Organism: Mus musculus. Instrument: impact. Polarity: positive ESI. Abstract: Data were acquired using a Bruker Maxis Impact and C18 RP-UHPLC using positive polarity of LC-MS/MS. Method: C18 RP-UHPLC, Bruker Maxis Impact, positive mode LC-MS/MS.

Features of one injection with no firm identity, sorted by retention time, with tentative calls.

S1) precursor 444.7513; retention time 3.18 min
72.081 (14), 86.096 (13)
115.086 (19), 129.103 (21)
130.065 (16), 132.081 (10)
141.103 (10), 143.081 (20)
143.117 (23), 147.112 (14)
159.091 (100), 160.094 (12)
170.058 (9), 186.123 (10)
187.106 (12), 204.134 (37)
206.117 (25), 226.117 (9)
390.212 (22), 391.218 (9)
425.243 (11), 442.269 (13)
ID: Small ions: 159.091 C10H11N2+, 147.112 C6H15N2O2+, 143.117 C7H15N2O+, 143.081 C6H11N2O2+, 132.081 C9H10N+, 130.065 C9H8N+, 115.086 C5H11N2O+, 86.096 C5H12N+. Possible markers: 159.091 (tryptophan immonium), 130.065 (indole methylene).

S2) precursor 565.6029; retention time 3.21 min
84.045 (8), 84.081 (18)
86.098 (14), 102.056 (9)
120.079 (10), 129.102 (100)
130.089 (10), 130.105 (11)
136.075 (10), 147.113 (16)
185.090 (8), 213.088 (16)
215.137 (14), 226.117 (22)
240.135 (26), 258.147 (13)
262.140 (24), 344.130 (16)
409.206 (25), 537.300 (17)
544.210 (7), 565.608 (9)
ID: Small ions: 136.075 C8H10NO+, 129.102 C6H13N2O+, 84.081 C5H10N+, 84.045 C4H6NO+. Possible markers: 84.081 (lysine or pipecolate immonium).

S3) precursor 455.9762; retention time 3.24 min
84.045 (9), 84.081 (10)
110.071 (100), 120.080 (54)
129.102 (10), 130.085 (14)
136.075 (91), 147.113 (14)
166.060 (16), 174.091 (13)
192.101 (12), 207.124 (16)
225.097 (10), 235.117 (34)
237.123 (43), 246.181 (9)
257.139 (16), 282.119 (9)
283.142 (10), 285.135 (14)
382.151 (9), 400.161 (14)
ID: Small ions: 120.080 C8H10N+, 84.081 C5H10N+, 84.045 C4H6NO+. Possible markers: 120.080 (phenylalanine immonium).

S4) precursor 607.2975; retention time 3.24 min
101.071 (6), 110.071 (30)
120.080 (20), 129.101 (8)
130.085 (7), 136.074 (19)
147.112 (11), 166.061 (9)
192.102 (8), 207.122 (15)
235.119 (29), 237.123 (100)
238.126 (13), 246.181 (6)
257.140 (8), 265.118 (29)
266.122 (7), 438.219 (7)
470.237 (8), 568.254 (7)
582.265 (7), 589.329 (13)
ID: Small ions: 147.112 C6H15N2O2+, 120.080 C8H10N+, 110.071 C5H8N3+. Possible markers: 120.080 (phenylalanine immonium), 110.071 (histidine immonium).

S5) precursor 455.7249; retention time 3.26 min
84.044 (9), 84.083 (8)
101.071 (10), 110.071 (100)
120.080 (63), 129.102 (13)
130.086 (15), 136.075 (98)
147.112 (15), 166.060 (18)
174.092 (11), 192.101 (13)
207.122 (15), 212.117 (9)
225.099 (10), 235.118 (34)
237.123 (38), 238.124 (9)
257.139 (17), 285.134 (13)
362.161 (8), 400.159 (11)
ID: Small ions: 147.112 C6H15N2O2+, 136.075 C8H10NO+, 130.086 C6H12NO2+, 129.102 C6H13N2O+, 120.080 C8H10N+, 110.071 C5H8N3+, 101.071 C4H9N2O+, 84.044 C4H6NO+. Possible markers: 136.075 (tyrosine immonium), 120.080 (phenylalanine immonium), 110.071 (histidine immonium).

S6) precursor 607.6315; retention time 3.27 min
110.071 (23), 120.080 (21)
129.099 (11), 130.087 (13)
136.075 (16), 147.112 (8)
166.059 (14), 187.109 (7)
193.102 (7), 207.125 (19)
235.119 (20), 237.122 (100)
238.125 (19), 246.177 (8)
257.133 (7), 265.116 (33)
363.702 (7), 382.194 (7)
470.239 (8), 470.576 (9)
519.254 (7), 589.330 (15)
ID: Small ions: 147.112 C6H15N2O2+, 120.080 C8H10N+, 110.071 C5H8N3+. Possible markers: 120.080 (phenylalanine immonium), 110.071 (histidine immonium).

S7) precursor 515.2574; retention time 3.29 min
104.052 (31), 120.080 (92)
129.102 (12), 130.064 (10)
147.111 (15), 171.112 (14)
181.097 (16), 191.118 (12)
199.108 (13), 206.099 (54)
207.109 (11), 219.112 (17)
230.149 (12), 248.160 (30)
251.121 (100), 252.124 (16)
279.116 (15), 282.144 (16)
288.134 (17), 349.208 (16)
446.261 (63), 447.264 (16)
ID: Small ions: 130.064 C9H8N+, 129.102 C6H13N2O+, 120.080 C8H10N+. Possible markers: 120.080 (phenylalanine immonium).

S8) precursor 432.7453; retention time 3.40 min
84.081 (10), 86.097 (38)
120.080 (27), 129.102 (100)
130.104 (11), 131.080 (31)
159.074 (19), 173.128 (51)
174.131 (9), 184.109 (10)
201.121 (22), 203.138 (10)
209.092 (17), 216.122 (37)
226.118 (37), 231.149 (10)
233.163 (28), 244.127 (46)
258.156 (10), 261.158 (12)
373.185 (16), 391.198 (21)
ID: Small ions: 129.102 C6H13N2O+, 120.080 C8H10N+, 84.081 C5H10N+. Possible markers: 120.080 (phenylalanine immonium).

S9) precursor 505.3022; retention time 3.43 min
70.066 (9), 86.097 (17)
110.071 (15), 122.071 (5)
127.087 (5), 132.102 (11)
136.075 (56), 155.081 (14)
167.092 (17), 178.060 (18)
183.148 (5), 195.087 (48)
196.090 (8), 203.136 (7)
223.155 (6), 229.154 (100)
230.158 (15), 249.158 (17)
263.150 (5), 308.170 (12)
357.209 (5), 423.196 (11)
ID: C26H41N4O6+; most likely C26H40N4O6 as [M+H]+. No structure assigned.
Peak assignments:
- m/z 263.150 C13H19N4O2+
- m/z 249.158 C14H21N2O2+
- m/z 229.154 C11H21N2O3+
- m/z 223.155 C11H19N4O+
- m/z 195.087 C8H11N4O2+
- m/z 183.148 C10H19N2O+
- m/z 178.060 C8H8N3O2+
- m/z 167.092 C7H11N4O+
- m/z 155.081 C7H11N2O2+
- m/z 136.075 C8H10NO+
- m/z 132.102 C6H14NO2+
- m/z 122.071 C6H8N3+
- m/z 110.071 C5H8N3+
- m/z 86.097 C5H12N+

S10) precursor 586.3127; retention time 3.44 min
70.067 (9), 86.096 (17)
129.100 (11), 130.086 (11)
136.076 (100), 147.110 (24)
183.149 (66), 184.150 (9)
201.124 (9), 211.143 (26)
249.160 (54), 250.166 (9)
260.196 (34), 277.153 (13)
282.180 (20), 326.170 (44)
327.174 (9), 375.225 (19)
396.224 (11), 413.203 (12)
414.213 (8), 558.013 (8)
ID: Candidate ion formulas, none certain: C31H44N3O8+ (85% of fragment height). Small ions: 136.076 C8H10NO+, 130.086 C6H12NO2+, 86.096 C5H12N+. Possible markers: 136.076 (tyrosine immonium), 86.096 (leucine or isoleucine immonium).

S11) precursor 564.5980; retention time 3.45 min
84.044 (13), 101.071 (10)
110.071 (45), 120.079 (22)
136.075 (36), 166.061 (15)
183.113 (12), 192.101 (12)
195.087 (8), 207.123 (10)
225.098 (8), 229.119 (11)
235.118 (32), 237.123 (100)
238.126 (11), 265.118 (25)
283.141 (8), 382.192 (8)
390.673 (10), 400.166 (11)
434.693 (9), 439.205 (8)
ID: Small ions: 101.071 C4H9N2O+, 84.044 C4H6NO+.

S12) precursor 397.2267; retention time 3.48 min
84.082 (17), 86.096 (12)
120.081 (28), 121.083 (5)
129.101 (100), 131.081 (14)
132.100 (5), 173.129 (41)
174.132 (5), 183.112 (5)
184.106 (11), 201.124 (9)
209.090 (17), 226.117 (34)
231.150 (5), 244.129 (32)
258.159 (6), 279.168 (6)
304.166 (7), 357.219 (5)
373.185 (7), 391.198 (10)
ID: Small ions: 131.081 C5H11N2O2+, 86.096 C5H12N+.

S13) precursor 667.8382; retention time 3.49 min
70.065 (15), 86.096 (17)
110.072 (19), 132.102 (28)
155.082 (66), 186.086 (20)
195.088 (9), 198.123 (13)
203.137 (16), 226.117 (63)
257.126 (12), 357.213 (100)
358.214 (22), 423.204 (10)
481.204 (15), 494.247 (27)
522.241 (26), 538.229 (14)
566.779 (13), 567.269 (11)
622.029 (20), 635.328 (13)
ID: Small ions: 132.102 C6H14NO2+, 86.096 C5H12N+, 70.065 C4H8N+. Possible markers: 86.096 (leucine or isoleucine immonium).

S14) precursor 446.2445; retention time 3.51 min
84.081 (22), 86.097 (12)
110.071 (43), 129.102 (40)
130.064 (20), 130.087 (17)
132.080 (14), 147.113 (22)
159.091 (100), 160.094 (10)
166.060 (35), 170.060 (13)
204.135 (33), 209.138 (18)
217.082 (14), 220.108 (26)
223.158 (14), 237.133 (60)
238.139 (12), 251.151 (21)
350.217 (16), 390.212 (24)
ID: Small ions: 159.091 C10H11N2+, 132.080 C9H10N+, 129.102 C6H13N2O+, 86.097 C5H12N+, 84.081 C5H10N+. Possible markers: 159.091 (tryptophan immonium), 84.081 (lysine or pipecolate immonium).

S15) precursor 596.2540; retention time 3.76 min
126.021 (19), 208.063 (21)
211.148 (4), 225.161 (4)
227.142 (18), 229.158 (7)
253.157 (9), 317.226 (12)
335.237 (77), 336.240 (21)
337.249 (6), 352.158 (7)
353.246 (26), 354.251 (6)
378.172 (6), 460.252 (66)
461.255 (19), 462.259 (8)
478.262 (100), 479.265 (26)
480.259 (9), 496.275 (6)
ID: Tentatively 3-Sulfocholyltaurine, CC(CCC(=O)NCCS(=O)(=O)O)C1CCC2C3C(O)CC4CC(OS(=O)(=O)O)CCC4(C)C3CC(O)C12C or a related isomer (C26H45NO10S2, [M+H]+). Likely class: Steroids and steroid derivatives.
Peak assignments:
- m/z 496.275 C23H46NO6S2+ (loss of C3O4)
- m/z 353.246 C24H33O2+
- m/z 335.237 C24H31O+
- m/z 317.226 C24H29+
- m/z 253.157 C18H21O+
- m/z 229.158 C16H21O+
- m/z 227.142 C16H19O+
- m/z 211.148 C16H19+
- m/z 208.063 C7H14NO4S+
- m/z 126.021 C2H8NO3S+

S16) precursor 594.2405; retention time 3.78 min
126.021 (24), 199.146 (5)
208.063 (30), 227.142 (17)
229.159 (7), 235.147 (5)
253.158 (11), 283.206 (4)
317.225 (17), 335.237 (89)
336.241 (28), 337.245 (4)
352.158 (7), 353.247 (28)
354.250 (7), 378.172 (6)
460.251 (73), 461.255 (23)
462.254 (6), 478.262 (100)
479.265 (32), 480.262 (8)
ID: C26H44NO10S2+; most likely C26H43NO10S2 as [M+H]+. No structure assigned.
Peak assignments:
- m/z 480.262 C22H42NO8S+ (loss of C4H2O2S)
- m/z 378.172 C20H28NO4S+
- m/z 353.247 C24H33O2+
- m/z 335.237 C24H31O+
- m/z 317.225 C24H29+
- m/z 253.158 C18H21O+
- m/z 235.147 C18H19+
- m/z 229.159 C16H21O+
- m/z 227.142 C16H19O+
- m/z 208.063 C7H14NO4S+
- m/z 126.021 C2H8NO3S+
Chance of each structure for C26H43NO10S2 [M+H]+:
- CC(CCC(=O)NCCS(=O)(=O)O)C1CCC2C3C(=O)CC4CC(OS(=O)(=O)O)CCC4(C)C3CC(O)C12C (in silico), p=4%
- CC(CCC(=O)NCCS(=O)(=O)O)C1CCC2C3C(OS(=O)(=O)O)CC4CC(=O)CCC4(C)C3CC(O)C12C (in silico), p=3%
- CC(CCC(=O)NCCS(=O)(=O)O)C1CCC2C3C(O)CC4CC(=O)CCC4(C)C3CC(OS(=O)(=O)O)C12C (in silico), p=3%
- other, p=90%

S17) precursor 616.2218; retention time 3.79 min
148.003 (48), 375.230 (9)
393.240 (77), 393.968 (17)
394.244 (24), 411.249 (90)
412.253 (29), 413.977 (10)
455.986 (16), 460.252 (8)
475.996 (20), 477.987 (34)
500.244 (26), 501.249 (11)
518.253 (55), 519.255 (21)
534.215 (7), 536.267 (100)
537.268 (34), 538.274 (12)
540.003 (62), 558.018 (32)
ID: C26H43NNaO10S2+; most likely C26H43NO10S2 as [M+Na]+. No structure assigned.

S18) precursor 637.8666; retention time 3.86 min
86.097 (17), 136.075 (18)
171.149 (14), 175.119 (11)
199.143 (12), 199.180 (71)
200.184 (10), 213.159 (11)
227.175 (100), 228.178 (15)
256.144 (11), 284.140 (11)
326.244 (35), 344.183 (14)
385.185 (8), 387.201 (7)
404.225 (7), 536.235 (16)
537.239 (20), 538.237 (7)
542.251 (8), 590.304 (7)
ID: Small ions: 171.149 C9H19N2O+, 136.075 C8H10NO+, 86.097 C5H12N+. Possible markers: 136.075 (tyrosine immonium), 86.097 (leucine or isoleucine immonium).

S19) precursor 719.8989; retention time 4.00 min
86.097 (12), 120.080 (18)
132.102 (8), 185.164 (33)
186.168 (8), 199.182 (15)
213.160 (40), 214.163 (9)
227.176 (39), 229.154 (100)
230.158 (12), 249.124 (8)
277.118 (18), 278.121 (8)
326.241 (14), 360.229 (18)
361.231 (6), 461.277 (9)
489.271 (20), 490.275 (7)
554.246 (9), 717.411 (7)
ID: Small ions: 132.102 C6H14NO2+, 120.080 C8H10N+. Possible markers: 120.080 (phenylalanine immonium).

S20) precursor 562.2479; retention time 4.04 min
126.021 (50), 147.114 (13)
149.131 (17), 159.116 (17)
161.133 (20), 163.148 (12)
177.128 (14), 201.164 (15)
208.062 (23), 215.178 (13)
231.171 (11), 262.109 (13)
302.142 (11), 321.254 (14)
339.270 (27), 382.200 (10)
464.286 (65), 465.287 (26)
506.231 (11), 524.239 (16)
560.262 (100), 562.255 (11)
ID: Best ion formula, uncertain: C26H44NO8S2+.

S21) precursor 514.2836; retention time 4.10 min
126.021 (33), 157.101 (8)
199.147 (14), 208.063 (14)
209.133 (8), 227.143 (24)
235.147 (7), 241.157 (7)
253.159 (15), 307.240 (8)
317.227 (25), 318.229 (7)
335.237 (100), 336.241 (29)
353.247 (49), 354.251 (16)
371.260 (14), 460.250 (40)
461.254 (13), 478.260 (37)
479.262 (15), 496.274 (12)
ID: [M+H]+ of C26H43NO7S, probably 7-oxo-taurodeoxycholate, CC(CCC(=O)NCCS(=O)(=O)O)C1CCC2C3C(=O)CC4CC(O)CCC4(C)C3CC(O)C12C. Likely class: Steroids and steroid derivatives.
Peak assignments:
- m/z 478.260 C26H40NO5S+ (loss of 2 H2O)
- m/z 460.250 C26H38NO4S+ (loss of 3 H2O)
- m/z 371.260 C21H39O3S+ (loss of C5H5NO4)
- m/z 353.247 C24H33O2+ (loss of C2H11NO5S)
- m/z 317.227 C21H33S+ (loss of C5H11NO7)
- m/z 307.240 C23H31+
- m/z 241.157 C17H21O+
- m/z 235.147 C18H19+
- m/z 227.143 C16H19O+
- m/z 208.063 C7H14NO4S+ (piece *C(C)CCC(=O)NCCS(=O)(=O)O)
- m/z 199.147 C15H19+
- m/z 157.101 C12H13+
- m/z 126.021 C2H8NO3S+
Chance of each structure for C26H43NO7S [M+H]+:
- 7-oxo-taurodeoxycholate, CC(CCC(=O)NCCS(=O)(=O)O)C1CCC2C3C(=O)CC4CC(O)CCC4(C)C3CC(O)C12C, p=70%
- other, p=30%

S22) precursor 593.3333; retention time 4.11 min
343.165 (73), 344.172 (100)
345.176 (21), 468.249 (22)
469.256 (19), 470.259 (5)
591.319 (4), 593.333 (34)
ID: C33H45N4O6+; most likely C33H44N4O6 as [M+H]+. No structure assigned. Likely class: Tetrapyrroles and derivatives.
Peak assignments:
- m/z 593.333 precursor
- m/z 469.256 C28H37O6+ (loss of C5H8N4)
- m/z 344.172 C19H24N2O4+•
- m/z 343.165 C19H23N2O4+
Chance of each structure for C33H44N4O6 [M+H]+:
- CCC1=C(C)C(=O)NC1CC1=NC(=Cc2[nH]c(CC3NC(=O)C(CC)C3C)c(C)c2CCC(=O)O)C(CCC(=O)O)=C1C (in silico), p=12%
- CCC=C(C)C(Cc1[nH]c(C=C2N=C(CC3NC(=O)C(C)=C3CC)C(C)=C2CCC(=O)O)c(CCC(=O)O)c1C)NC=O, p=4%
- other, p=84%
